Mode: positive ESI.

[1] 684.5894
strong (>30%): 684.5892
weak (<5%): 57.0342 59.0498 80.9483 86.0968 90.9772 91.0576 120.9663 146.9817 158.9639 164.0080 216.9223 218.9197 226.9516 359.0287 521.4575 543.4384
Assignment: Best ion formula, uncertain: C42H79NNaO4+. This ion alone may not settle the call. Retention time: 4256 s.

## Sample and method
Species: Bathymodiolus puteoserpentis
MS platform: Q Exactive
Preparation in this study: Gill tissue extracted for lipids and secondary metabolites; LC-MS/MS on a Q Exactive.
Run details: material: gill tissue
Dataset: Bathymodiolus comp
